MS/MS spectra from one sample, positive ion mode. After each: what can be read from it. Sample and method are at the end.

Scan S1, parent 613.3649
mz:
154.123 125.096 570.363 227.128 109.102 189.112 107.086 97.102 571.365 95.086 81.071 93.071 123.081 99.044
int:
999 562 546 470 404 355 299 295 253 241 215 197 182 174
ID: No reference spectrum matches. Formula: undetermined. Low-mass fragments fit 109.102 C8H13+, 107.086 C8H11+, 99.044 C5H7O2+, 97.102 C7H13+, 95.086 C7H11+, 81.071 C6H9+. Observed at 4.7 min.

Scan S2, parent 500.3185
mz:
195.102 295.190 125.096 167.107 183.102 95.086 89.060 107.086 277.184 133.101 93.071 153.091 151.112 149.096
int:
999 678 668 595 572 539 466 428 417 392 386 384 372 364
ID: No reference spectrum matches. Formula: undetermined. Low-mass fragments fit 149.096 C10H13O+, 133.101 C10H13+, 107.086 C8H11+, 95.086 C7H11+, 89.060 C4H9O2+. Possible markers: 89.060 (polyethylene glycol unit). Observed at 4.8 min.

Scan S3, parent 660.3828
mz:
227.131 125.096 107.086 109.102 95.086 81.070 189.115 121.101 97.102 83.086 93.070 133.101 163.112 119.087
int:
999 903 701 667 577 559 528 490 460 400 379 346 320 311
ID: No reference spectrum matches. Formula: undetermined. Low-mass fragments fit 133.101 C10H13+, 121.101 C9H13+, 109.102 C8H13+, 107.086 C8H11+, 97.102 C7H13+, 95.086 C7H11+, 93.070 C7H9+, 83.086 C6H11+, 81.070 C6H9+. Observed at 5.0 min.

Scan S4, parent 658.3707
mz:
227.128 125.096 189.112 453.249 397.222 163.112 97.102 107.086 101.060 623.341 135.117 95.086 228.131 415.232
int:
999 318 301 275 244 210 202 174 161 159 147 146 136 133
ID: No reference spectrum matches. Formula: undetermined. Low-mass fragments fit 135.117 C10H15+, 107.086 C8H11+, 101.060 C5H9O2+, 97.102 C7H13+, 95.086 C7H11+. Observed at 5.1 min.

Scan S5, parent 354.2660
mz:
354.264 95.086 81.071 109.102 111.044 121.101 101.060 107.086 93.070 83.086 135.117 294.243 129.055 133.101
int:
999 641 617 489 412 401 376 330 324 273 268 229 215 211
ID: The ion is C20H36NO4+. This scan alone may not settle the call. Observed at 5.1 min.
Fragment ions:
81.071 C6H9+
83.086 C6H11+
93.070 C7H9+
95.086 C7H11+
101.060 C5H9O2+
107.086 C8H11+
109.102 C8H13+
111.044 C6H7O2+
121.101 C9H13+
129.055 C6H9O3+
133.101 C10H13+
135.117 C10H15+
294.243 C18H32NO2+
354.264 precursor

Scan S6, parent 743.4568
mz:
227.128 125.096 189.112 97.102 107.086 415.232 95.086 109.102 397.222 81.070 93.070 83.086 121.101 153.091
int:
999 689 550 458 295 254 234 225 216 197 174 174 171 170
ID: C39H67O13+; most likely C39H66O13 as [M+H]+. No structure assigned. This ion alone may not settle the call. Observed at 5.2 min.
Fragment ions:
81.070 C6H9+
83.086 C6H11+
93.070 C7H9+
95.086 C7H11+
97.102 C7H13+
107.086 C8H11+
109.102 C8H13+
121.101 C9H13+
153.091 C9H13O2+
189.112 C9H17O4+
227.128 C12H19O4+
397.222 C21H33O7+
415.232 C21H35O8+

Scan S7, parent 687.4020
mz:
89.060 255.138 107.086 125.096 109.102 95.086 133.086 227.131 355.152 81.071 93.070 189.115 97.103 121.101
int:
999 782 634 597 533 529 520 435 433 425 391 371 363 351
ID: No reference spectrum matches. Formula: undetermined. Low-mass fragments fit 133.086 C6H13O3+, 121.101 C9H13+, 109.102 C8H13+, 107.086 C8H11+, 95.086 C7H11+, 93.070 C7H9+, 89.060 C4H9O2+, 81.071 C6H9+. Possible markers: 133.086 (polyethylene glycol unit), 89.060 (polyethylene glycol unit). Observed at 5.2 min.

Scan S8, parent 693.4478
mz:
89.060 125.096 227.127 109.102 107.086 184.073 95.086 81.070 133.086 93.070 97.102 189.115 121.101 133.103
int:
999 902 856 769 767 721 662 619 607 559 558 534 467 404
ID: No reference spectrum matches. Formula: undetermined. Low-mass fragments fit 133.086 C6H13O3+, 121.101 C9H13+, 109.102 C8H13+, 107.086 C8H11+, 97.102 C7H13+, 95.086 C7H11+, 93.070 C7H9+, 89.060 C4H9O2+, 81.070 C6H9+. Possible markers: 133.086 (polyethylene glycol unit), 89.060 (polyethylene glycol unit). Observed at 5.2 min.

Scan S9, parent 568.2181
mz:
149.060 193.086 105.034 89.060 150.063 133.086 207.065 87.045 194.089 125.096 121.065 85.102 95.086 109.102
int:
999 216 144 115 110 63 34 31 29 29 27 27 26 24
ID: C30H34NO10+; most likely C30H30O10 as [M+NH4]+. No structure assigned. Observed at 5.3 min.
Fragment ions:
89.060 C4H9O2+
105.034 C7H5O+
133.086 C6H13O3+
149.060 C9H9O2+
193.086 C11H13O3+
Chance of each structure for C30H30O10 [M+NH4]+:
O=C(OCCOCCOC(=O)c1ccccc1C(=O)OCCOCCOC(=O)c1ccccc1)c1ccccc1 (in silico) 0.18
other 0.82

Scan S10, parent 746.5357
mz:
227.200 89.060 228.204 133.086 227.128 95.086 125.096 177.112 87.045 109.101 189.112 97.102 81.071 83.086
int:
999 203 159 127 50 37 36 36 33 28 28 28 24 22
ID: Ion formula probably C37H77O14+. What was isolated is the M+1 isotope of that ion. Observed at 5.4 min.

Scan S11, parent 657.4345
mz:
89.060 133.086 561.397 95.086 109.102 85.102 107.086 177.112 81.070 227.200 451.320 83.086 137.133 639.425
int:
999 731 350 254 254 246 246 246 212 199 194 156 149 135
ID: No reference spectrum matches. Ranked ion formulas (unconfirmed): C39H61O8+ (score 0.83, explains 100%); C37H62NaO8+ (score 0.14, explains 100%). Top candidate: [M+H]+ of C39H60O8. If C39H61O8+: peaks explained: 639.425 C39H59O7+, 561.397 C37H53O4+, 451.320 C30H43O3+, 227.200 C14H27O2+, 137.133 C10H17+, 109.102 C8H13+, 107.086 C8H11+, 95.086 C7H11+, 85.102 C6H13+, 83.086 C6H11+, 81.070 C6H9+. Neutral losses: H2O to 639.425. Observed at 5.4 min.

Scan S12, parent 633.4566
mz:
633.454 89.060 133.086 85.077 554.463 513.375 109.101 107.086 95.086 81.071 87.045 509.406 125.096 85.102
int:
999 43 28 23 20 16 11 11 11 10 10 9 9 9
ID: C32H66NaO10+; most likely C32H66O10 as [M+Na]+. No structure assigned. This ion alone may not settle the call. Observed at 5.7 min.
Fragment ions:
81.071 C6H9+
85.102 C6H13+
87.045 C4H7O2+
89.060 C4H9O2+
95.086 C7H11+
107.086 C8H11+
109.101 C8H13+
133.086 C6H13O3+
509.406 C27H57O8+
513.375 C27H54NaO7+
633.454 precursor

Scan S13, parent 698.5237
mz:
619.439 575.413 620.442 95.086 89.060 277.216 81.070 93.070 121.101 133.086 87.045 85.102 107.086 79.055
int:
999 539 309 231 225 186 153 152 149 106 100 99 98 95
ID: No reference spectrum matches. Formula: undetermined. Low-mass fragments fit 121.101 C9H13+, 107.086 C8H11+, 95.086 C7H11+, 93.070 C7H9+, 89.060 C4H9O2+, 87.045 C4H7O2+, 85.102 C6H13+, 81.070 C6H9+, 79.055 C6H7+. Possible markers: 89.060 (polyethylene glycol unit). Observed at 5.8 min.

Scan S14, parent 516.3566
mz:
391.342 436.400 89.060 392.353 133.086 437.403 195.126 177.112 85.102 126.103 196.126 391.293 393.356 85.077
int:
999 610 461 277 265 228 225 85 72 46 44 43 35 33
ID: Ion formula probably C24H54NO8S+. The call may need more than this one scan. Observed at 6.0 min.
Fragment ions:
85.102 C6H13+
89.060 C4H9O2+
133.086 C6H13O3+
177.112 C8H17O4+
195.126 C11H17NO2+•
391.342 C22H47O5+

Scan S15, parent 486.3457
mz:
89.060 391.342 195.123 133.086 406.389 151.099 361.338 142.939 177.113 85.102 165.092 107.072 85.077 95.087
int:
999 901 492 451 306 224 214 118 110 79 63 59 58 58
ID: Ion formula probably C23H52NO7S+. Observed at 6.2 min.
Fragment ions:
85.102 C6H13+
89.060 C4H9O2+
95.087 C7H11+
133.086 C6H13O3+
151.099 C9H13NO+•
165.092 C10H13O2+
177.113 C8H17O4+
195.123 C8H19O5+
391.342 C22H47O5+

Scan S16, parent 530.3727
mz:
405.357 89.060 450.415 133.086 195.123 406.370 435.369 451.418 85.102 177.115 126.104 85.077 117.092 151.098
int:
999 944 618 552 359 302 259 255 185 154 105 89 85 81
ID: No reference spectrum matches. Formula: undetermined. Neutral losses: SO3 to 450.415. Low-mass fragments fit 89.060 C4H9O2+, 85.102 C6H13+. Possible markers: 89.060 (polyethylene glycol unit). Observed at 6.2 min.

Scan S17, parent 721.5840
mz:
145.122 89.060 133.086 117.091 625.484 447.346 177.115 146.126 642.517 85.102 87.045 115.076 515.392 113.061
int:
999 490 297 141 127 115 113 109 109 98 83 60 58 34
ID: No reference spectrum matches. Formula: undetermined. Low-mass fragments fit 117.091 C6H13O2+, 89.060 C4H9O2+. Possible markers: 89.060 (polyethylene glycol unit). Observed at 6.5 min.

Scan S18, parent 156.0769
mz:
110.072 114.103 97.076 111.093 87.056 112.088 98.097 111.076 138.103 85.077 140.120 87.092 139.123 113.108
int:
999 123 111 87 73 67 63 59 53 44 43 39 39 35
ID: [M+H]+ of C6H9N3O2; best candidate, uncertain: histidine, NC(Cc1c[nH]cn1)C(=O)O. Observed at 6.8 min.
Fragment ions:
85.077 C4H9N2+
87.056 C3H7N2O+
97.076 C5H9N2+
110.072 C5H8N3+
Chance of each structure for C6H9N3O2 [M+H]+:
histidine, NC(Cc1c[nH]cn1)C(=O)O 0.54
other 0.46

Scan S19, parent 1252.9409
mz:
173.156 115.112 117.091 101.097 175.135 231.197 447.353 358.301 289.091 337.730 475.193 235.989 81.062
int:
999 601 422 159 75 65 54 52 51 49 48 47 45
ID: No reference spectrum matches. Formula: undetermined. Low-mass fragments fit 117.091 C6H13O2+, 115.112 C7H15O+, 101.097 C6H13O+. Observed at 6.8 min.

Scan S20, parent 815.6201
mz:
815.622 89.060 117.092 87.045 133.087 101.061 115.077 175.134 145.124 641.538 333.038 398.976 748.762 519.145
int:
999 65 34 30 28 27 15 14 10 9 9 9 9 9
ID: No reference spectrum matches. Formula: undetermined. Low-mass fragments fit 89.060 C4H9O2+. Possible markers: 89.060 (polyethylene glycol unit). Observed at 6.8 min.

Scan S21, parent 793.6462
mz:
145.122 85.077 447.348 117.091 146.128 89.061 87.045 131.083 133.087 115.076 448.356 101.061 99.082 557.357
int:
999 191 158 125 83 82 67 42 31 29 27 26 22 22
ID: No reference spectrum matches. Formula: undetermined. Low-mass fragments fit 117.091 C6H13O2+, 85.077 C4H9N2+. Observed at 6.8 min.

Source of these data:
Sample origin: Homo sapiens
MS platform: Q Exactive
Preparation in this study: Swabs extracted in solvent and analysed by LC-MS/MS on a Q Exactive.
Area: right
Material: skin swab
Project: MS Group 3 through 3
Accession: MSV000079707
